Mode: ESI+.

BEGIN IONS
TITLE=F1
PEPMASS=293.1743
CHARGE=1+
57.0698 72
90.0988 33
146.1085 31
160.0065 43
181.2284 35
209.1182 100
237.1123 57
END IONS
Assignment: Ion formula probably C17H25O4+. It comes off at 0.8 min. CE 50.

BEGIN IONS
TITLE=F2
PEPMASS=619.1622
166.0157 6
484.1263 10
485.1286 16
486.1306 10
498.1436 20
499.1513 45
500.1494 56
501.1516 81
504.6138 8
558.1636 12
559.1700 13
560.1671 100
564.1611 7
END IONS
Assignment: Tentative formulas, best first: C32H26F3N4O4S+ 0.99. Under C32H26F3N4O4S+: peaks explained: 558.1636 C31H23F3N3O4+, 498.1436 C29H22F2N3OS+, 486.1306 C29H19F3NO3+. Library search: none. The spectrum may be mixed. It comes off at 2.6 min. CE 50.

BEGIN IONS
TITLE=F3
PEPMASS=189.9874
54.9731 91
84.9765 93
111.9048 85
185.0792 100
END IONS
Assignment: Reads as inorganic or metal-containing ion. It comes off at 6.8 min. CE 50.

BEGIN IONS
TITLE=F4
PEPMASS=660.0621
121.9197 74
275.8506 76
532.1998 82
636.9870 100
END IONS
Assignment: Reads as inorganic or metal-containing ion. It comes off at 8.4 min. CE 50.

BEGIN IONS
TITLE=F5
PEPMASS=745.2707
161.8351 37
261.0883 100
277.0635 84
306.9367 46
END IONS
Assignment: Reads as multiply charged ion. Another ion of the same compound would help confirm this. It comes off at 9.8 min. CE 50.

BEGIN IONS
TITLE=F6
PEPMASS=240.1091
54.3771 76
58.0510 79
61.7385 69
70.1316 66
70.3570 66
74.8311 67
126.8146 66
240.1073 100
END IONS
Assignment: Composition C8H19N2O4S+; not identified further. What was isolated is the M+1 isotope of that ion. The spectrum may be mixed. It comes off at 10.5 min. CE 50.

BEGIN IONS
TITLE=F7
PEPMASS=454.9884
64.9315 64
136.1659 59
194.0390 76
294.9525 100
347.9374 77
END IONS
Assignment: Reads as inorganic or metal-containing ion. It comes off at 11.8 min. CE 50.

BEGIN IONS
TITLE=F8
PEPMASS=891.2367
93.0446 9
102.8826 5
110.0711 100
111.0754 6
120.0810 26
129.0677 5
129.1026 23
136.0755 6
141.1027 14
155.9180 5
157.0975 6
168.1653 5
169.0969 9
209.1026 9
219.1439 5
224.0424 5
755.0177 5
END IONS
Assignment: Low-mass fragments fit 169.0969 C8H13N2O2+, 157.0975 C7H13N2O2+, 136.0755 C8H10NO+, 129.1026 C6H13N2O+, 120.0810 C8H10N+, 110.0711 C5H8N3+, 93.0446 C5H5N2+. Formula: undetermined. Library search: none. The spectrum may be mixed. It comes off at 12.2 min. CE 50.

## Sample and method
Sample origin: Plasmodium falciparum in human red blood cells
Mass spectrometer: Thermo Orbitrap Exploris 240
Material: red blood cells
Strain: PfD7-GFP
Time: 8 h
Dose: 41 µM
Health: infected
Sample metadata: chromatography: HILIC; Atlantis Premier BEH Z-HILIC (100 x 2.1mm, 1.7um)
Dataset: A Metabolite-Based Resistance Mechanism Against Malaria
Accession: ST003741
